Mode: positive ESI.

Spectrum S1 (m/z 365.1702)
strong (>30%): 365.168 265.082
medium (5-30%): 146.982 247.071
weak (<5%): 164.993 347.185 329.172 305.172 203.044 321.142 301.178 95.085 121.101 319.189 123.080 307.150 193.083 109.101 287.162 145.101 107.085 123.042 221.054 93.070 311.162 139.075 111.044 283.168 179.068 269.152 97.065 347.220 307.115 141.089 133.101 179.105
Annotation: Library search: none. Tentative formulas, best first: C14H31NaO7P+ (score 0.37, explains 69%). By mass alone: 145.101 C11H13+, 121.101 C9H13+, 109.101 C8H13+, 107.085 C8H11+, 97.065 C6H9O+, 95.085 C7H11+, 93.070 C7H9+. Elutes at 492 s.

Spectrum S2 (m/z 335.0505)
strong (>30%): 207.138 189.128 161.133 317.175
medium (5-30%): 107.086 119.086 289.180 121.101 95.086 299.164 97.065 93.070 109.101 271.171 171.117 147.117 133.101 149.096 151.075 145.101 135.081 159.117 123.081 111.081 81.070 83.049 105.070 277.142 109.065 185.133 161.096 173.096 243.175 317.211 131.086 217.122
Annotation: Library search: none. No confident formula. By mass alone: 133.101 C10H13+, 131.086 C10H11+, 121.101 C9H13+, 119.086 C9H11+, 111.081 C7H11O+, 109.101 C8H13+, 109.065 C7H9O+, 107.086 C8H11+, 105.070 C8H9+, 97.065 C6H9O+, 95.086 C7H11+, 93.070 C7H9+, 83.049 C5H7O+, 81.070 C6H9+. Elutes at 491 s.

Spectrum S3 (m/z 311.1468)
strong (>30%): 237.110 [C11H18NaO4+] 123.042 [C5H8NaO2+] 181.084 [C8H14NaO3+] 193.083 [C9H14NaO3+] 179.068 [C8H12NaO3+]
medium (5-30%): 137.058 [C6H10NaO2+] 123.080 95.086 [C7H11+] 107.086 [C8H11+] 109.101 [C8H13+] 97.065 [C6H9O+] 182.068 121.063 [C6H10NaO+] 253.105 [C11H18NaO5+] 223.094 [C10H16NaO4+] 125.096 [C8H13O+] 99.044 [C5H7O2+] 121.101 [C9H13+] 139.075 [C8H11O2+] 113.060 [C6H9O2+] 81.070 [C6H9+] 105.070 [C8H9+] 253.141 [C12H22NaO4+] 165.091 [C10H13O2+] 125.021 [C4H6NaO3+] 173.132 [C13H17+] 137.096 [C9H13O+] 195.101 265.061 177.090 111.081 [C7H11O+] 133.101 [C10H13+] 109.065 [C7H9O+] 275.128 119.086 [C9H11+] 163.075 [C10H11O2+]
Annotation: C14H24NaO6+; most likely C14H24O6 as [M+Na]+. No structure assigned. Elutes at 500 s.

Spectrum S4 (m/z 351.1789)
strong (>30%): 351.178 [precursor] 293.137 [C14H22NaO5+] 109.101 [C8H13+] 210.925 333.035
medium (5-30%): 123.117 [C9H15+] 173.096 [C12H13O+] 123.042 [C5H8NaO2+] 123.081 188.120 [C13H16O+•] 291.158 107.086 [C8H11+] 250.957 333.169 [C17H26NaO5+] 145.101 [C11H13+] 95.086 [C7H11+] 121.101 [C9H13+] 276.972 235.094 [C11H16NaO4+] 121.064 [C8H9O+] 81.070 [C6H9+] 315.159 191.106 [C12H15O2+] 293.172 [C15H26NaO4+] 159.117 [C12H15+] 333.208 287.164 193.084 [C9H14NaO3+] 163.112 [C11H15O+] 203.107 149.096 [C10H13O+] 233.117 [C14H17O3+] 269.152 273.148 [C17H21O3+] 97.065 [C6H9O+] 305.174
Annotation: Tentative composition C17H28NaO6+. Elutes at 497 s.

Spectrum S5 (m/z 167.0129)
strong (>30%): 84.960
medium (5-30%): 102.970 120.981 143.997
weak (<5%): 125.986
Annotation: Likely inorganic or metal-containing ion. Elutes at 494 s.

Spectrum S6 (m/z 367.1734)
strong (>30%): 181.065 [C13H9O+] 266.118
medium (5-30%): 238.123 367.176 [precursor] 123.042 [C5H8NaO2+] 237.110 [C11H18NaO4+] 137.058 [C6H10NaO2+] 179.068 [C8H12NaO3+] 123.081
weak (<5%): 193.084 [C9H14NaO3+] 293.136 [C14H22NaO5+] 165.090 195.100 121.063 107.086 95.086 109.101 137.096 97.065 177.090 309.169 109.065
Annotation: C17H28NaO7+; most likely C17H28O7 as [M+Na]+. No structure assigned. A better scan would help confirm this. Elutes at 500 s.

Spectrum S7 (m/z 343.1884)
strong (>30%): 98.984 [H4O4P+] 243.100 [C8H20O6P+] 143.011 [C2H8O5P+] 101.096 [C6H13O+] 83.086 [C6H11+] 343.189 [precursor] 125.000 [C2H6O4P+]
medium (5-30%): 199.073 [C6H16O5P+] 89.060 [C4H9O2+] 187.036 [C4H12O6P+] 123.042 97.065 [C6H9O+] 169.026 [C4H10O5P+] 99.044 [C5H7O2+] 299.163 [C12H28O6P+]
weak (<5%): 121.101 [C9H13+] 325.144 137.058 155.068 109.065 145.101 123.081 183.117 95.086 81.070 255.120 119.086 145.122 187.112 109.101 157.101
Annotation: Tentatively bis(2-butoxyethyl) 2-hydroxyethyl phosphate, CCCCOCCOP(=O)(OCCO)OCCOCCCC (C14H31O7P, [M+H]+). Likely class: Organic phosphoric acids and derivatives. Elutes at 492 s.
Possible structures for C14H31O7P [M+H]+ (probability): bis(2-butoxyethyl) 2-hydroxyethyl phosphate, CCCCOCCOP(=O)(OCCO)OCCOCCCC (62%); CCCCOCCOCCOP(=O)(O)OCCOCCCC (in silico) (5%); other (33%)

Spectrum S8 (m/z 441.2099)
strong (>30%): 123.042 [C5H8NaO2+] 237.110 [C11H18NaO4+]
medium (5-30%): 197.079 [C8H14NaO4+] 137.058 [C6H10NaO2+] 179.068 [C8H12NaO3+] 193.084 [C9H14NaO3+] 311.146 [C14H24NaO6+] 251.125 [C12H20NaO4+] 123.081 177.089 [C9H14NaO2+] 133.101 [C10H13+] 181.084 [C8H14NaO3+] 165.091 [C10H13O2+] 121.063 [C6H10NaO+] 109.065 [C7H9O+] 121.101 [C9H13+] 211.095 163.112 [C11H15O+] 293.138 253.105 [C11H18NaO5+] 209.078 [C9H14NaO4+] 83.049 [C5H7O+] 95.085 [C7H11+] 93.070 [C7H9+] 137.096 [C9H13O+] 223.093 145.101 [C11H13+] 173.096 [C12H13O+] 81.070 [C6H9+] 409.159 125.021 [C4H6NaO3+] 235.132 [C12H20NaO3+] 185.135 95.049 [C6H7O+] 423.179 405.276
Annotation: C20H34NaO9+; most likely C20H34O9 as [M+Na]+. No structure assigned. Elutes at 492 s.

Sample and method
Source given for the study: environmental samples
Mass spectrometer: Q Exactive
Study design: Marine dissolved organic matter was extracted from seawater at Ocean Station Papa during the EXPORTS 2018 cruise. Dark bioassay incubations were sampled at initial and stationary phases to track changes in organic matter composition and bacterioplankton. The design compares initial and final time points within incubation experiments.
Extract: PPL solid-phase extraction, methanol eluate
Setting: dark incubation experiment
Material: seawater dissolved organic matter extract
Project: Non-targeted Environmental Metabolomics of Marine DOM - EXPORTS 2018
